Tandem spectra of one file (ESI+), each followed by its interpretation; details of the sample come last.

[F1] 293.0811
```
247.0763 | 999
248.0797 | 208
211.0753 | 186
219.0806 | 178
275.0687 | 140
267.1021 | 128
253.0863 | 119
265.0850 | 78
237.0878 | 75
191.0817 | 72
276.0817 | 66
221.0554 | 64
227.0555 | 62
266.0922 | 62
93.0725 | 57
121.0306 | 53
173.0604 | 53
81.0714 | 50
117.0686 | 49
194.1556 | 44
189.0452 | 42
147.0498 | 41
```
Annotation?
Tentative composition C18H13O4+. This scan alone may not settle the call. Confidence 0.89. RT = 3.5 min.
Peak formulas, by exact mass: 173.0604 = C11H9O2+ | 211.0753 = C14H11O2+ (loss of C4H2O2) | 219.0806 = C16H11O+ (loss of C2H2O3) | 247.0763 = C17H11O2+ (loss of CH2O2)

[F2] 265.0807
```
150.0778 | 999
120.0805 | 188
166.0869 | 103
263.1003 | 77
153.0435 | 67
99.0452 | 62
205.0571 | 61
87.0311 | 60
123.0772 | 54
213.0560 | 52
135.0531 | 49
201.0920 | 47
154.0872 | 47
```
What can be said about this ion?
[M+Na]+ of C10H14N2O5; a weak lead is 5-Methyl-3-deoxyuridine, Cc1cn(C2OC(CO)CC2O)c(=O)[nH]c1=O or something close to it. This ion alone may not settle the call. Confidence 0.54. RT = 0.6 min.
Peak formulas, by exact mass: 99.0452 = C5H7O2+ | 120.0805 = C8H10N+ | 123.0772 = C3H11N2O3+ | 135.0531 = C5H8N2NaO+ | 154.0872 = C8H12NO2+ | 166.0869 = C9H12NO2+ (loss of CH2NNaO3)

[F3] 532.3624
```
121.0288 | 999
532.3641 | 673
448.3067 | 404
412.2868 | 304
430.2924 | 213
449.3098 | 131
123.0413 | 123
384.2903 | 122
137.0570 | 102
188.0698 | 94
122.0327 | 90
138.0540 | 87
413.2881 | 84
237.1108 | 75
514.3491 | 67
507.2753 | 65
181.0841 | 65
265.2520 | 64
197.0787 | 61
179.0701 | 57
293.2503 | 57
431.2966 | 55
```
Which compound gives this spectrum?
Tentative composition C31H50NO6+. Confidence 0.82. RT = 8.5 min.
Peak formulas, by exact mass: 121.0288 = C7H5O2+ | 179.0701 = C10H11O3+ | 265.2520 = C18H33O+ | 293.2503 = C19H33O2+ | 384.2903 = C25H38NO2+ | 412.2868 = C26H38NO3+ | 448.3067 = C26H42NO5+ (loss of C5H8O) | 532.3641 = C31H50NO6+ precursor

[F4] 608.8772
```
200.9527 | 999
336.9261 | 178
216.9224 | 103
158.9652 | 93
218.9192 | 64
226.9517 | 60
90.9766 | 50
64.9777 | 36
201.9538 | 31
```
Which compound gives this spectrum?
Likely inorganic or metal-containing ion. Confidence 0.80. RT = 12.1 min

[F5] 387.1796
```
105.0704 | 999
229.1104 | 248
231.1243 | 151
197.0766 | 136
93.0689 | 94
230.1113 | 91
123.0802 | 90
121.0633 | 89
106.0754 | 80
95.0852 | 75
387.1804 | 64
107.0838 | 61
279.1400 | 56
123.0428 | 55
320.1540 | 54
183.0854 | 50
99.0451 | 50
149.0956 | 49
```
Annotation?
Tentatively Cc1ccc(C2OC3COC(c4ccc(C)cc4)OC3C(C(O)CO)O2)cc1 (C22H26O6, [M+H]+). This scan alone may not settle the call. Confidence 0.55. RT = 5.2 min.
Peak formulas, by exact mass: 95.0852 = C7H11+ | 99.0451 = C5H7O2+ | 105.0704 = C8H9+ | 123.0802 = C8H11O+ | 231.1243 = C11H19O5+ | 279.1400 = C19H19O2+ | 387.1804 = C22H27O6+ precursor
Structure candidates for C22H26O6 [M+H]+, most likely first: Cc1ccc(C2OC3COC(c4ccc(C)cc4)OC3C(C(O)CO)O2)cc1, p=55% | Cc1ccccc1C1OC2COC(c3ccccc3C)OC2C(C(O)CO)O1, p=3% | none of these, p=42%

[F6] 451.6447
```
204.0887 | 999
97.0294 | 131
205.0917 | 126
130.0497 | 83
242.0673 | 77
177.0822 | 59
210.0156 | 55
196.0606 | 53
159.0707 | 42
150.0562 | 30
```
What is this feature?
Fragments with one fitting formula: 130.0497 C5H8NO3+, 97.0294 C5H5O2+. RT = 2.5 min

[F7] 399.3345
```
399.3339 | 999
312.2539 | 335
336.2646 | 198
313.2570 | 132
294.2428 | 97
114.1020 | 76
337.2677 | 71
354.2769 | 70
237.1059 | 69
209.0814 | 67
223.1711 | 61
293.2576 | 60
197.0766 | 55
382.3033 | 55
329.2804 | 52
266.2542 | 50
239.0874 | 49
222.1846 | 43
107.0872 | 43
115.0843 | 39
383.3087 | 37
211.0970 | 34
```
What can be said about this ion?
Likely formula C21H42N4O3 ([M+H]+, ion C21H43N4O3+). Confidence 0.74. RT = 4.5 min.
Peak formulas, by exact mass: 222.1846 = C12H22N4+• | 223.1711 = C14H23O2+ | 293.2576 = C13H33N4O3+ | 312.2539 = C18H34NO3+ (loss of C3H9N3) | 329.2804 = C18H37N2O3+ (loss of C3H6N2) | 336.2646 = C19H34N3O2+ (loss of C2H9NO) | 354.2769 = C19H36N3O3+ (loss of C2H7N) | 399.3339 = C21H43N4O3+ precursor

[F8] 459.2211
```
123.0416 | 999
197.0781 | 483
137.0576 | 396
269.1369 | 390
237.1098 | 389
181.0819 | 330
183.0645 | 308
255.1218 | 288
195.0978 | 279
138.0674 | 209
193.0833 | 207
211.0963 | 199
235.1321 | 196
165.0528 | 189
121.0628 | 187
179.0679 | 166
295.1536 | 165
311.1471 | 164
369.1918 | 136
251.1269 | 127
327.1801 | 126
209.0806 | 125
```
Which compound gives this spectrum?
Tentative composition C20H36NaO10+. This ion alone may not settle the call. Confidence 0.73. RT = 10.8 min.
Peak formulas, by exact mass: 121.0628 = C6H10NaO+ | 137.0576 = C6H10NaO2+ | 138.0674 = C8H10O2+• | 165.0528 = C7H10NaO3+ | 179.0679 = C8H12NaO3+ | 183.0645 = C7H12NaO4+ | 193.0833 = C9H14NaO3+ | 197.0781 = C8H14NaO4+ | 211.0963 = C11H15O4+ | 235.1321 = C12H20NaO3+ | 251.1269 = C12H20NaO4+ | 255.1218 = C11H20NaO5+ | 269.1369 = C12H22NaO5+ | 295.1536 = C14H24NaO5+ | 311.1471 = C14H24NaO6+ | 327.1801 = C15H28NaO6+

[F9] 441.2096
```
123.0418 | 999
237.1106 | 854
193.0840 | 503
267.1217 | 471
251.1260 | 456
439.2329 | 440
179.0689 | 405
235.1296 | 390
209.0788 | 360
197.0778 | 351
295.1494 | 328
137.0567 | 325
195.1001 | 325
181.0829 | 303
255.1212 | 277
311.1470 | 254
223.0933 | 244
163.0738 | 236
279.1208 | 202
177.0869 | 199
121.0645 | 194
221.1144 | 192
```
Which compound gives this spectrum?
Likely formula C20H34O9 ([M+Na]+, ion C20H34NaO9+). This scan alone may not settle the call. Confidence 0.80. RT = 8.8 min.
Peak formulas, by exact mass: 121.0645 = C8H9O+ | 163.0738 = C8H12NaO2+ | 179.0689 = C8H12NaO3+ | 193.0840 = C9H14NaO3+ | 195.1001 = C9H16NaO3+ | 209.0788 = C9H14NaO4+ | 221.1144 = C11H18NaO3+ | 251.1260 = C12H20NaO4+ | 255.1212 = C11H20NaO5+ | 267.1217 = C12H20NaO5+ | 279.1208 = C13H20NaO5+ | 311.1470 = C14H24NaO6+

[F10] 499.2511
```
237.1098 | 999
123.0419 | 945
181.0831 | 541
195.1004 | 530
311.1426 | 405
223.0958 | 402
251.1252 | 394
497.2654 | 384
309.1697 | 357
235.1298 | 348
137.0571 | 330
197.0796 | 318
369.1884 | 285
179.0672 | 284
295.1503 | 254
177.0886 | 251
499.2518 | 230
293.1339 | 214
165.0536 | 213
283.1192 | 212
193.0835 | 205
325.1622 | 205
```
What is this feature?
Not annotated. RT = 8.8 min

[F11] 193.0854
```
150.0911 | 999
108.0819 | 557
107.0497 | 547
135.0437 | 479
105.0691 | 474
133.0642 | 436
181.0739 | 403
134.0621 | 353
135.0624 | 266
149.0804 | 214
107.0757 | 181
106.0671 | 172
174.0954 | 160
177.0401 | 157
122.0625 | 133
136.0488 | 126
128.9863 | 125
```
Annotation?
Tentative composition C11H13O3+. The call may need more than this one scan. RT = 2.6 min

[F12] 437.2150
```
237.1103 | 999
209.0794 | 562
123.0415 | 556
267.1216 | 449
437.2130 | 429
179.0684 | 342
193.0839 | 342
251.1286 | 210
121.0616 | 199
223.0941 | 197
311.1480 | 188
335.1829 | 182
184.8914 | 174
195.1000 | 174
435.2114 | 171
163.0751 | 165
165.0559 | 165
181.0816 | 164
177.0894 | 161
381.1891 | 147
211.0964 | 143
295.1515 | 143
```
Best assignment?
Tentative composition C21H34NaO8+. This ion alone may not settle the call. Confidence 0.85. RT = 10.2 min.
Peak formulas, by exact mass: 163.0751 = C10H11O2+ | 165.0559 = C9H9O3+ | 177.0894 = C9H14NaO2+ | 179.0684 = C8H12NaO3+ | 193.0839 = C9H14NaO3+ | 195.1000 = C9H16NaO3+ | 209.0794 = C9H14NaO4+ | 211.0964 = C11H15O4+ | 223.0941 = C10H16NaO4+ | 251.1286 = C14H19O4+ | 267.1216 = C12H20NaO5+ | 295.1515 = C14H24NaO5+ | 311.1480 = C14H24NaO6+ | 335.1829 = C17H28NaO5+ | 381.1891 = C18H30NaO7+ (loss of C3H4O)

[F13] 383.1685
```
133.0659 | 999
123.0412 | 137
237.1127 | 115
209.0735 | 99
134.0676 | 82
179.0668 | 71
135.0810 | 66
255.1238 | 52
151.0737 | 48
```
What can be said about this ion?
Unknown. RT = 6.4 min

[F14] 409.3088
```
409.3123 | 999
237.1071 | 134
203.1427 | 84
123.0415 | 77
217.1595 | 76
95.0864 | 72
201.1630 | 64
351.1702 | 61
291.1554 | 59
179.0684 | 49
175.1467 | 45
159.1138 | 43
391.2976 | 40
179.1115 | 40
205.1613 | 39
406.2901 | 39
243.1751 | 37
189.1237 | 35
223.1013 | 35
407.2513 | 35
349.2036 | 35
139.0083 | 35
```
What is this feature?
Ion formula C28H41O2+; adduct and structure open. This scan alone may not settle the call. RT = 7.6 min

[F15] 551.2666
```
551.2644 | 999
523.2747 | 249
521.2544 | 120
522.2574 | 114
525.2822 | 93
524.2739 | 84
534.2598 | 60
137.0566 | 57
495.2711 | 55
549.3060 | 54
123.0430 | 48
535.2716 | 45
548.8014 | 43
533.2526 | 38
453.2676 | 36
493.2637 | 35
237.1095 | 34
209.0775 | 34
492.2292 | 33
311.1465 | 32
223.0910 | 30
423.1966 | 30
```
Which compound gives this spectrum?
Tentative composition C33H35N4O4+. RT = 6.7 min

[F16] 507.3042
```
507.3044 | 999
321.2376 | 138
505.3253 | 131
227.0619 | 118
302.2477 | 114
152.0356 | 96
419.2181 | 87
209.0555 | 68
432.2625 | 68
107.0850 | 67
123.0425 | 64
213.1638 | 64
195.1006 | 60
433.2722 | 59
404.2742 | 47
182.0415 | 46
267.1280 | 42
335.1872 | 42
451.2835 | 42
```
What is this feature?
Likely formula C25H44N2O7 ([M+Na]+, ion C25H44N2NaO7+). Likely class: Carboxylic acids and derivatives. This scan alone may not settle the call. Confidence 0.89. RT = 6.0 min.
Peak formulas, by exact mass: 107.0850 = C8H11+ | 152.0356 = C7H6NO3+ | 195.1006 = C9H16NaO3+ | 209.0555 = C9H9N2O4+ | 213.1638 = C16H21+ | 267.1280 = C17H17NO2+• | 335.1872 = C19H27O5+ | 419.2181 = C20H32N2NaO6+ (loss of C5H12O) | 433.2722 = C24H37N2O5+ (loss of CH7NaO2) | 451.2835 = C24H39N2O6+ (loss of CH5NaO) | 507.3044 = C25H44N2NaO7+ precursor
Structure candidates for C25H44N2O7 [M+Na]+, most likely first: O=CCCCCCCCCCCCCCCCCC(=O)NC(CCC(=O)NCC(=O)O)C(=O)O, p=35% | none of these, p=65%

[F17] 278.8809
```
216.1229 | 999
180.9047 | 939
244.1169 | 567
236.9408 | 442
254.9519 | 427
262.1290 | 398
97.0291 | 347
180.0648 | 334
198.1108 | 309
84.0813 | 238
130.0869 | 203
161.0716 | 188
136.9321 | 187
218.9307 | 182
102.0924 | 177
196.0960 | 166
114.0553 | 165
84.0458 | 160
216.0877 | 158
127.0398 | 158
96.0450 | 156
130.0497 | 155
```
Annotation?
Precursor loses H3PO4 to 180.9047. RT = 0.2 min

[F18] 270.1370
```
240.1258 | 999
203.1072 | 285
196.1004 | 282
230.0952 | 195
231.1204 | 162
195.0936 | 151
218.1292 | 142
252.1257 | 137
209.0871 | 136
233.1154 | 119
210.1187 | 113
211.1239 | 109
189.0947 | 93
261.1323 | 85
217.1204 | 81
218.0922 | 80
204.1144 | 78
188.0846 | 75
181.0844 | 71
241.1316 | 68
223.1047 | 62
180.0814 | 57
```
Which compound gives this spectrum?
Tentative formulas, best first: C12H21N3O2P+ (66% of fragment height). Precursor loses CH2O to 240.1258. RT = 7.8 min

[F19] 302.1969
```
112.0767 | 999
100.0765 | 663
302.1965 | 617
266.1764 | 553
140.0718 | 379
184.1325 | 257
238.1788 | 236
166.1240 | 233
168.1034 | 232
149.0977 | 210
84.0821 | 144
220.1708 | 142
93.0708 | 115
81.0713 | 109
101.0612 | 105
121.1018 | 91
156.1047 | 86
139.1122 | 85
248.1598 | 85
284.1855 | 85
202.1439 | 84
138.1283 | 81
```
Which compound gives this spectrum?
Likely formula C15H27NO5 ([M+H]+, ion C15H28NO5+). Confidence 0.79. RT = 3.0 min.
Peak formulas, by exact mass: 84.0821 = C5H10N+ | 93.0708 = C7H9+ | 100.0765 = C5H10NO+ | 112.0767 = C6H10NO+ | 121.1018 = C9H13+ | 138.1283 = C9H16N+ | 139.1122 = C9H15O+ | 140.0718 = C7H10NO2+ | 149.0977 = C10H13O+ | 166.1240 = C10H16NO+ | 168.1034 = C9H14NO2+ | 202.1439 = C10H20NO3+ | 220.1708 = C14H22NO+ (loss of CH6O4) | 266.1764 = C15H24NO3+ (loss of 2 H2O) | 284.1855 = C15H26NO4+ (loss of H2O) | 302.1965 = C15H28NO5+ precursor

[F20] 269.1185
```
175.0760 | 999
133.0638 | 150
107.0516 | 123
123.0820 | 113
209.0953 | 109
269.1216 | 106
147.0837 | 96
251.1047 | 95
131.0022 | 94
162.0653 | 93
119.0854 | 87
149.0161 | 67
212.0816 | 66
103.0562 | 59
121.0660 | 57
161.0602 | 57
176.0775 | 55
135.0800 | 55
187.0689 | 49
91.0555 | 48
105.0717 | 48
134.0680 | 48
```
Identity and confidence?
Tentative composition C17H17O3+. This scan alone may not settle the call. Confidence 0.66. RT = 4.3 min.
Peak formulas, by exact mass: 91.0555 = C7H7+ | 119.0854 = C9H11+ | 121.0660 = C8H9O+ | 135.0800 = C9H11O+ | 161.0602 = C10H9O2+ | 175.0760 = C11H11O2+ (loss of C6H6O)

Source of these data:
Source: Rhinoceros unicornis
Acquired on: maXis
Study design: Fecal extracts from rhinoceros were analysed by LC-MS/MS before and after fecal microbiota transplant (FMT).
Method: maXis C18 UHPLC positive
Extract: methanol
Material: feces
Project: SD Zoo - Rhino FMT - Maxis
